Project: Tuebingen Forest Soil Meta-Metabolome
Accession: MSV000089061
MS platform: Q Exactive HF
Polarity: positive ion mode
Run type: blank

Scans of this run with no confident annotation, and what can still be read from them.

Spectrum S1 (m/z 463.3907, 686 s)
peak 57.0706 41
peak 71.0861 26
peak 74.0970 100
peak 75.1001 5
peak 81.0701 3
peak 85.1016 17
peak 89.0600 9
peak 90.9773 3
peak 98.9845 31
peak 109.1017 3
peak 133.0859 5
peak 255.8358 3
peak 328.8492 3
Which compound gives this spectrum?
Main product ions: 98.9845 H4O4P+, 57.0706 C4H9+. Best ion formula, uncertain: C26H56O4P+.

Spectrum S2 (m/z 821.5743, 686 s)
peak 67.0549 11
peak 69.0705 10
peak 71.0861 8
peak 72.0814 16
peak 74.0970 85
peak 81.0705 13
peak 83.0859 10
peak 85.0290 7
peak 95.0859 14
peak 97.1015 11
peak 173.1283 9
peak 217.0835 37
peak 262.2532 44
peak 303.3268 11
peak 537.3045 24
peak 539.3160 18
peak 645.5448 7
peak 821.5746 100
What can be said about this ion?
Best ion formula, uncertain: C42H86KO12+. Another ion of the same compound would help confirm this.

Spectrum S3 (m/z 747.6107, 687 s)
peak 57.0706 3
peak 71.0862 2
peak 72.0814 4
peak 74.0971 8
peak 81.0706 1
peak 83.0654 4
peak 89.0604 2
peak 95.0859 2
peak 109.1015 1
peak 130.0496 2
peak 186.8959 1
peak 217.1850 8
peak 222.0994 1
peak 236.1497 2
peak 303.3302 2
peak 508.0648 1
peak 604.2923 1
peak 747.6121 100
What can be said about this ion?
Fragments with one fitting formula: 109.1015 C8H13+, 95.0859 C7H11+, 89.0604 C4H9O2+, 74.0971 C4H12N+, 72.0814 C4H10N+. Possible markers: 89.0604 (polyethylene glycol unit).

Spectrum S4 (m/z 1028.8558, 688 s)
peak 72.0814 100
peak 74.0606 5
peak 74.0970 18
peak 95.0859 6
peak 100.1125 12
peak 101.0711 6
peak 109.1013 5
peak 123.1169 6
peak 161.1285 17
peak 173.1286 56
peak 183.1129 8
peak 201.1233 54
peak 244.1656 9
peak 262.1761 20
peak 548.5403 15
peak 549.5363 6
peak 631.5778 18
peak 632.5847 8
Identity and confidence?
Fragments with one fitting formula: 173.1286 C8H17N2O2+, 161.1285 C7H17N2O2+, 100.1125 C6H14N+, 74.0970 C4H12N+, 72.0814 C4H10N+.

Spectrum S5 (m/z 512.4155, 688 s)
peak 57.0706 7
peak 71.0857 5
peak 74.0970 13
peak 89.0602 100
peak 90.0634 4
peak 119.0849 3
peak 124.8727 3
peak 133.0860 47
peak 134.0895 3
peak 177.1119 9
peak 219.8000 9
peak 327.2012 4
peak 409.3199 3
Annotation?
Assigned ions: 133.0860 C6H13O3+, 89.0602 C4H9O2+. Tentatively Dodecylheptaglycol, CCCCCCCCCCCCOCCOCCOCCOCCOCCOCCOCCO or a related isomer (C26H54O8, [M+NH4]+). Class: Organooxygen compounds.
Candidates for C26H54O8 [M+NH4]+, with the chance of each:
Dodecylheptaglycol, CCCCCCCCCCCCOCCOCCOCCOCCOCCOCCOCCO (0.57)
something else (0.43)

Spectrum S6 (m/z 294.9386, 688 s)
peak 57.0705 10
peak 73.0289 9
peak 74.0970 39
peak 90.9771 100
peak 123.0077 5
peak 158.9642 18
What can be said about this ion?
Likely inorganic or metal-containing ion.

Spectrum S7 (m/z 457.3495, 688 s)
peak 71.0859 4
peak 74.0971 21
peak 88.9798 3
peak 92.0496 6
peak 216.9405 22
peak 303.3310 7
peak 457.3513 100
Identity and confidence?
Fragments with one fitting formula: 92.0496 C6H6N+, 74.0971 C4H12N+, 71.0859 C5H11+.

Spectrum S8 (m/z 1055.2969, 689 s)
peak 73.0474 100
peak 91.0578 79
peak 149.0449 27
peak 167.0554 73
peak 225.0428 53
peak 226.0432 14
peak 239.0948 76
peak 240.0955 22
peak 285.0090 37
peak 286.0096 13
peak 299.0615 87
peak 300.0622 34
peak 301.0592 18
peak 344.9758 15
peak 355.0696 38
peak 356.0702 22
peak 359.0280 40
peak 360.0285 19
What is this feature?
Likely siloxane background ion.

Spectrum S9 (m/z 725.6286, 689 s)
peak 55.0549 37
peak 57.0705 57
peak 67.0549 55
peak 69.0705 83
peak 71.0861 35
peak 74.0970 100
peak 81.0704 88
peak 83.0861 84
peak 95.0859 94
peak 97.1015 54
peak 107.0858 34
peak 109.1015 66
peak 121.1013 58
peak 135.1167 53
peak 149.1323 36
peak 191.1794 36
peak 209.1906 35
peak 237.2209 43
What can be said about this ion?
Fragments with one fitting formula: 95.0859 C7H11+, 83.0861 C6H11+, 81.0704 C6H9+, 74.0970 C4H12N+, 69.0705 C5H9+.

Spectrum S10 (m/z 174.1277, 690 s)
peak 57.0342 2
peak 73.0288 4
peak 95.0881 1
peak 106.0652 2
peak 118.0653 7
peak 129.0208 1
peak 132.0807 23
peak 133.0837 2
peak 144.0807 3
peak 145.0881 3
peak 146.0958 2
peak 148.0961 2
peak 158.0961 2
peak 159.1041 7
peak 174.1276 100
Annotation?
Likely 2,2,4-Trimethyl-1,2-dihydroquinoline, CC1=CC(C)(C)Nc2ccccc21 (C12H15N, [M+H]+). Class: Quinolines and derivatives.
Candidates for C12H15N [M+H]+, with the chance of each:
2,2,4-Trimethyl-1,2-dihydroquinoline, CC1=CC(C)(C)Nc2ccccc21 (0.73)
something else (0.27)

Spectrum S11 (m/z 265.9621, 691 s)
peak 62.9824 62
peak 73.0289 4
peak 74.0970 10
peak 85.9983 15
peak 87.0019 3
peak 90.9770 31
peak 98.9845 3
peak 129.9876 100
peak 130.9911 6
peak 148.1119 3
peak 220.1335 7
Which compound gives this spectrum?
Likely inorganic or metal-containing ion.

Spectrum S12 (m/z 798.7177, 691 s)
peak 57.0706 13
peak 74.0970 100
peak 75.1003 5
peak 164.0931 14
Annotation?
Best ion formula, uncertain: C48H96NO7+.

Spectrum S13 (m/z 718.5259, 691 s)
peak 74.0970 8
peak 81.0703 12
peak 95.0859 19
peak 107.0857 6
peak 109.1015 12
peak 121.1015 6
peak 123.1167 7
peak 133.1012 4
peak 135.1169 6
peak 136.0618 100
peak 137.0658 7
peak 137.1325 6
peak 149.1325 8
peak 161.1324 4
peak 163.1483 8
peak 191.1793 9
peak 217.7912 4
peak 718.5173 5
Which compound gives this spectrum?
Fragments: 191.1793 C14H23+, 149.1325 C11H17+, 109.1015 C8H13+, 95.0859 C7H11+, 81.0703 C6H9+, 74.0970 C4H12N+. Best ion formula, uncertain: C43H68N5O4+.

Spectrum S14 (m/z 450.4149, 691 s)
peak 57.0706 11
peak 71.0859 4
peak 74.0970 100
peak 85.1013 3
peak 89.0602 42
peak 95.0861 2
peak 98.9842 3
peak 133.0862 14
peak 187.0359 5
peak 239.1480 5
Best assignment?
Fragment formulas: 71.0859 C5H11+, 57.0706 C4H9+. Best ion formula, uncertain: C25H56NO5+.

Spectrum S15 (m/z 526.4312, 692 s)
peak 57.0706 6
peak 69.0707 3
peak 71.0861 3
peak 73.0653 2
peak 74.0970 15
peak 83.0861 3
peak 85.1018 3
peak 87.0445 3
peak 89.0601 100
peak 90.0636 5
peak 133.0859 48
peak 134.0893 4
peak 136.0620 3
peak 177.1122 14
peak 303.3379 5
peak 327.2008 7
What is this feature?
Best ion formula, uncertain: C27H60NO8+. Class: Organooxygen compounds.
Candidates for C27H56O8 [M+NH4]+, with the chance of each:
CCCCCCCCCCCCCOCCOCCOCCOCCOCCOCCOCCO (0.24)
CC(C)CCCCCCCCCCOCCOCCOCCOCCOCCOCCOCCO (0.03)
CCCCCCCCCCCC(C)OCCOCCOCCOCCOCCOCCOCCO (in silico) (0.03)
something else (0.70)

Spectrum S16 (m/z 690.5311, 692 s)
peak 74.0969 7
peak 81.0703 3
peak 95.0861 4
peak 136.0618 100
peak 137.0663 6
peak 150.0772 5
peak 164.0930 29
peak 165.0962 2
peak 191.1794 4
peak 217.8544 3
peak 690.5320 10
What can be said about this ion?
Fragments with one fitting formula: 136.0618 C5H6N5+, 74.0969 C4H12N+. Possible markers: 136.0618 (protonated adenine).

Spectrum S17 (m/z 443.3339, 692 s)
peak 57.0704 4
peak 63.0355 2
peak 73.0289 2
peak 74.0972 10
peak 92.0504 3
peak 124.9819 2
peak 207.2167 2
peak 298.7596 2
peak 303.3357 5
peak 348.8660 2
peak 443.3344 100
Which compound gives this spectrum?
Composition C23H48NaO6+; not identified further. Another ion of the same compound would help confirm this.

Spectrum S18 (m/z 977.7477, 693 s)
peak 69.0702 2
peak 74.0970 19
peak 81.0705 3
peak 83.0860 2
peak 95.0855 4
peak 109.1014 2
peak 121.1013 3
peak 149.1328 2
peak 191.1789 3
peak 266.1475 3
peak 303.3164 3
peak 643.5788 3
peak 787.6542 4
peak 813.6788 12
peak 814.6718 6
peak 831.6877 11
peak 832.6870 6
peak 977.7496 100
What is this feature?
Likely siloxane background ion. A better scan would help confirm this.

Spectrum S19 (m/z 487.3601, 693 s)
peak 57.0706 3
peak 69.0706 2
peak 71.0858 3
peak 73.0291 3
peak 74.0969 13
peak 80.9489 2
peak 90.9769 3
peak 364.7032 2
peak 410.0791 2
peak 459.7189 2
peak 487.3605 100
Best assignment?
Composition C25H52NaO7+; not identified further. Another ion of the same compound would help confirm this.

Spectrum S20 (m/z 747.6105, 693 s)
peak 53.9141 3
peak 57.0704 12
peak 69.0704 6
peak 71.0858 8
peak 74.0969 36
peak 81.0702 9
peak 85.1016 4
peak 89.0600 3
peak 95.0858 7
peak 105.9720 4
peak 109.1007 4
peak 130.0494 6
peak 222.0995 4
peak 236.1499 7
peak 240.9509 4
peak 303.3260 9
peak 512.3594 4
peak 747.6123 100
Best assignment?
Fragments with one fitting formula: 95.0858 C7H11+, 81.0702 C6H9+, 74.0969 C4H12N+, 71.0858 C5H11+, 57.0704 C4H9+.

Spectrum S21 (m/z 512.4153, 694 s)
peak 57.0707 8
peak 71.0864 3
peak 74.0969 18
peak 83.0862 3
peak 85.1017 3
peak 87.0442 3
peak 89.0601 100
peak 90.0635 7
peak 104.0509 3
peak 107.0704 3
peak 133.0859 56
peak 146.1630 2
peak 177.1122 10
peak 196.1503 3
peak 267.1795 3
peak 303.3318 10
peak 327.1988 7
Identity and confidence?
Tentatively Dodecylheptaglycol, CCCCCCCCCCCCOCCOCCOCCOCCOCCOCCOCCO or a related isomer (C26H54O8, [M+NH4]+). Class: Organooxygen compounds.
Candidates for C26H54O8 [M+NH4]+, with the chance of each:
Dodecylheptaglycol, CCCCCCCCCCCCOCCOCCOCCOCCOCCOCCOCCO (0.57)
something else (0.43)

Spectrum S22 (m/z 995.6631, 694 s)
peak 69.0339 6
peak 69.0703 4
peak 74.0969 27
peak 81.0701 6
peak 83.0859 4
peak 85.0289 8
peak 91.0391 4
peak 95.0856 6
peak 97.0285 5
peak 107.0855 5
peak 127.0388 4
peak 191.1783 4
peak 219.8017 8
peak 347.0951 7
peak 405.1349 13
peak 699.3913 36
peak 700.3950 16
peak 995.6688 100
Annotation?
Fragments with one fitting formula: 95.0856 C7H11+, 85.0289 C4H5O2+, 81.0701 C6H9+, 74.0969 C4H12N+, 69.0339 C4H5O+.

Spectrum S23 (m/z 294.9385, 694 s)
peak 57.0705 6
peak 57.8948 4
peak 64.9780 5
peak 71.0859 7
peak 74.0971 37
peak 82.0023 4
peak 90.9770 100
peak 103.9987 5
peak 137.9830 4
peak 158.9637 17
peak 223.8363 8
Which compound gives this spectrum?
Likely inorganic or metal-containing ion.

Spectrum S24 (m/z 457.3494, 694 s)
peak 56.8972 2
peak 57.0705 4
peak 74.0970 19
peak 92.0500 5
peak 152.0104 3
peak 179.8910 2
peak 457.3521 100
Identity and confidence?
Fragments with one fitting formula: 92.0500 C6H6N+, 74.0970 C4H12N+, 57.0705 C4H9+.

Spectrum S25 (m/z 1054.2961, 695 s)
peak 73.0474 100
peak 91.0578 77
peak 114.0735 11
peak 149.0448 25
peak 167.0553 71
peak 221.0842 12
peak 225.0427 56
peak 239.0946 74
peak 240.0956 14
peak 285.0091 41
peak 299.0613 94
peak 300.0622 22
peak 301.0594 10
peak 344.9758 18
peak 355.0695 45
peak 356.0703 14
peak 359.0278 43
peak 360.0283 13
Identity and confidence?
Likely siloxane background ion.
